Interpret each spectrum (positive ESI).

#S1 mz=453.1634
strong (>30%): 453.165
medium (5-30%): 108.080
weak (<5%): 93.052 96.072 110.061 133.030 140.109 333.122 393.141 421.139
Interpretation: Small ions: 93.052 C3H9O3+. Formula candidates: C22H26N2NaO7+ 0.12. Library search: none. Retention 14.5 min.

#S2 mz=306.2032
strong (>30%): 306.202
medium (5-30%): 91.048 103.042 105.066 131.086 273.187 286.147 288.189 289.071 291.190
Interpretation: Losses from the precursor: H2O to 288.189. Formula: undetermined. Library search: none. Retention 15.0 min.

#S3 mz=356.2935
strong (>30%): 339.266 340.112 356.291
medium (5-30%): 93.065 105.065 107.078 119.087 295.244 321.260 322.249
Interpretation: Composition C24H38NO+; not identified further. This ion alone may not settle the call. Retention 15.7 min.

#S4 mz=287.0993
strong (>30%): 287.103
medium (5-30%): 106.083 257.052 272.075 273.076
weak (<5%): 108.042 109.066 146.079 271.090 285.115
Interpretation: Losses from the precursor: C2H8NO4P to 146.079. Small ions: 146.079 C6H12NO3+. Formula candidates: C10H15N4O6+ 0.10. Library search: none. Retention 15.4 min.

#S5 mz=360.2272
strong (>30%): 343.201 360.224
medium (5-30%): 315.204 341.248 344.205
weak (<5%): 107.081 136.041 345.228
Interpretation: Losses from the precursor: NH3 to 343.201, CH3NO to 315.204. Formula candidates: C20H30N3O3+ 0.79; C18H31N3NaO3+ 0.18. The first would be C20H29N3O3 as [M+H]+. Assuming C20H30N3O3+: peaks explained: 343.201 C20H27N2O3+, 315.204 C19H27N2O2+. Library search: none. Retention 14.9 min.

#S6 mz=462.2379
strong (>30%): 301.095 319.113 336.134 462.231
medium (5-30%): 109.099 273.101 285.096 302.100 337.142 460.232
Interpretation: Formula candidates: C27H32N3O4+ 0.08. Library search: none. Retention 15.3 min.

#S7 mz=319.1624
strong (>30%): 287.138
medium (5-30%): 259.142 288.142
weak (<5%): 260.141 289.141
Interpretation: Likely formula C17H22N2O4 ([M+H]+, ion C17H23N2O4+). Retention 15.2 min.
Assigned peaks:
  259.142 C15H19N2O2+ (C2H4O2 lost)
  287.138 C16H19N2O3+ (CH4O lost)

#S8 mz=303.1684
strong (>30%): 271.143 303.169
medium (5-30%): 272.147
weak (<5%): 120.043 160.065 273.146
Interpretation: Formula candidates: C10H28N2O6P+ 0.09. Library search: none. Retention 14.7 min.

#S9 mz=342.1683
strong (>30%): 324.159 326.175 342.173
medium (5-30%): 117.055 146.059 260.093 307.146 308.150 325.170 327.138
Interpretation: Losses from the precursor: H2O to 324.159. Formula: undetermined. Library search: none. Retention 14.9 min.

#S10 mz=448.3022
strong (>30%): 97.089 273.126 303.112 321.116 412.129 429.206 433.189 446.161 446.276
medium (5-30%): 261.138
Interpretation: Best ion formula, uncertain: C26H42NO5+. This scan alone may not settle the call. Retention 14.4 min.

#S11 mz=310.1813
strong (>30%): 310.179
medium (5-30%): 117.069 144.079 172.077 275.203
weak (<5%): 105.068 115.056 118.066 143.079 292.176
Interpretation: Best ion formula, uncertain: C20H24NO2+. Retention 14.6 min.

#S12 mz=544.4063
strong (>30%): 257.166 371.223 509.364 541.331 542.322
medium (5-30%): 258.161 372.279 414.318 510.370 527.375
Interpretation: Losses from the precursor: NH3 to 527.375, H2O + NH3 to 509.364. Formula: undetermined. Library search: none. Retention 14.7 min.

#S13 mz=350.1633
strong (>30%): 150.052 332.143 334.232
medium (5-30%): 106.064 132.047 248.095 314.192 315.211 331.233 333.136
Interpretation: Losses from the precursor: NH3 to 333.136. Formula: undetermined. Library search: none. Retention 14.8 min.

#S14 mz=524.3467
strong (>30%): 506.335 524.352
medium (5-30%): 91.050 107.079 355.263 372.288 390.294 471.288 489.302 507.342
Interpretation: Losses from the precursor: H2O to 506.335. Small ions: 107.079 C3H11N2O2+. Formula candidates: C29H47N3NaO4+ 0.15. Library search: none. Retention 15.7 min.

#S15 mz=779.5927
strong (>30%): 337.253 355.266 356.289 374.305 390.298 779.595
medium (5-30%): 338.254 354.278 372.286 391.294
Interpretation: Best ion formula, uncertain: C48H79N2O6+. This ion alone may not settle the call. Retention 15.7 min.
Assigned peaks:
  354.278 C24H36NO+
  372.286 C24H38NO2+
  374.305 C24H40NO2+
  390.298 C24H40NO3+
  779.595 C48H79N2O6+ precursor

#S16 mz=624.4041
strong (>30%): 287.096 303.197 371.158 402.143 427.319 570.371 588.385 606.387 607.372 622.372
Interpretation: Losses from the precursor: NH3 to 607.372, H2O to 606.387, 2 H2O to 588.385, 3 H2O to 570.371. Formula: undetermined. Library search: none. Retention 15.5 min.

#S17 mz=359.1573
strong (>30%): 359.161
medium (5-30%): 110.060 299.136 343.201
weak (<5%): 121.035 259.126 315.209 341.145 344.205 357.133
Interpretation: Losses from the precursor: H2O to 341.145, C2H4O2 to 299.136. Formula: undetermined. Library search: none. Retention 15.0 min.

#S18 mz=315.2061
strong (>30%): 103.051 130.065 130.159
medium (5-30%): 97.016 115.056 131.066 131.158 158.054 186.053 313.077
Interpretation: Best ion formula, uncertain: C19H27N2O2+. Retention 14.7 min.
Ranked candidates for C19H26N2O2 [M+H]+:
  0.15 N,N-dibutyl-2-(2-phenyl-1,3-oxazol-4-yl)acetamide, CCCCN(CCCC)C(=O)Cc1coc(-c2ccccc2)n1
  0.85 something else
Assigned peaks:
  103.051 C3H7N2O2+
  130.065 C9H8N+ (C10H19NO2 lost)
  130.159 C8H20N+ (C11H7NO2 lost)
  186.053 C11H8NO2+ (C8H19N lost)

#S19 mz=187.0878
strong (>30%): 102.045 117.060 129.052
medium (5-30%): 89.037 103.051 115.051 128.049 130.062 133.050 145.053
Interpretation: Best ion formula, uncertain: C11H11N2O+. Retention 16.1 min.
Assigned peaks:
  89.037 C7H5+ (C4H6N2O lost)
  128.049 C9H6N+ (C2H5NO lost)

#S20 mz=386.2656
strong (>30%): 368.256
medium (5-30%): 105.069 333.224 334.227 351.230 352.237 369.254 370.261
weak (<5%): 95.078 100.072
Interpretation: Losses from the precursor: H2O to 368.256, H2O + NH3 to 351.230. Formula candidates: C19H36N3O5+ 0.45. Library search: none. Retention 14.7 min.

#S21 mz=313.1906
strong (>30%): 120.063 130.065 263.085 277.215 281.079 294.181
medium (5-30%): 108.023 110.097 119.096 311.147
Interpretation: Small ions: 110.097 C7H12N+. Formula: undetermined. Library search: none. Retention 15.6 min.

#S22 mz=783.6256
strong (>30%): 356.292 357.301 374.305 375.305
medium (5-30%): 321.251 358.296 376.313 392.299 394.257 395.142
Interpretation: Best ion formula, uncertain: C48H83N2O6+. This ion alone may not settle the call. Retention 15.7 min.
Assigned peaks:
  321.251 C19H33N2O2+
  356.292 C24H38NO+
  374.305 C24H40NO2+
  392.299 C20H42NO6+
  394.257 C22H36NO5+

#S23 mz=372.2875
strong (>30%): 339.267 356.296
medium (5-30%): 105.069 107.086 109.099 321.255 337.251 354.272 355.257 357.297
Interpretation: Best ion formula, uncertain: C24H38NO2+. Possibly formed in the source. Retention 15.7 min.

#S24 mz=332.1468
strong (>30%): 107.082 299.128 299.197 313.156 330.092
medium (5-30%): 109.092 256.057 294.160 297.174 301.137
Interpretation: Formula: undetermined. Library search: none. Retention 15.5 min.

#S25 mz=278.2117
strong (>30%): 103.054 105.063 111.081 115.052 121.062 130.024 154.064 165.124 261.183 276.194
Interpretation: Best ion formula, uncertain: C17H28NO2+. Some main peaks are unassigned, so the spectrum may be mixed. Retention 14.9 min.

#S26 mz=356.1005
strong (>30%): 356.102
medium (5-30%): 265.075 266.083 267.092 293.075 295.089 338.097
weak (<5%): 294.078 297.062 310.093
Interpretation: Losses from the precursor: CH2O2 to 310.093. Formula: undetermined. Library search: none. Retention 15.1 min.

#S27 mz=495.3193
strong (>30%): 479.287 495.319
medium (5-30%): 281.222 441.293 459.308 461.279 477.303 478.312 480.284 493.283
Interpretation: Losses from the precursor: H2O to 477.303. Formula: undetermined. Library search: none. Retention 16.1 min.

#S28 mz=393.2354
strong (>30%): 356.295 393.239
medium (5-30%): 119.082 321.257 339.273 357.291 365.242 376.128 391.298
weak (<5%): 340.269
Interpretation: Losses from the precursor: CO to 365.242. Formula: undetermined. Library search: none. Retention 15.6 min.

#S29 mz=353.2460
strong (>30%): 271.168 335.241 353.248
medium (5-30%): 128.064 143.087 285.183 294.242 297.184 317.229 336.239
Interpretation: Best ion formula, uncertain: C24H33O2+. Possibly formed in the source. Retention 15.0 min.
Assigned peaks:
  271.168 C18H23O2+ (C6H10 lost)
  285.183 C19H25O2+ (C5H8 lost)
  297.184 C20H25O2+ (C4H8 lost)
  317.229 C24H29+ (2 H2O lost)
  353.248 C24H33O2+ precursor

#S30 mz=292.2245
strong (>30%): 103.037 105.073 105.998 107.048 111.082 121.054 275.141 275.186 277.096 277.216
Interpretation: Small ions: 111.082 C7H11O+, 103.037 C4H7O3+. Formula: undetermined. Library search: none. Retention 14.8 min.

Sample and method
Organism: Bacteria (unidentified marine isolate)
Acquired on: micrOTOF-Q II
Study design: Marine bacteria isolates were grown in A1 liquid medium and extracted with ethyl acetate for molecular networking. Isolates are annotated with insecticidal and cytotoxic activity and origin.
Medium: A1 liquid medium
Extract: ethyl acetate
Material: bacterial culture extract
Method: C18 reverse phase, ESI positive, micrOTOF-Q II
Insecticidal activity class: C
Data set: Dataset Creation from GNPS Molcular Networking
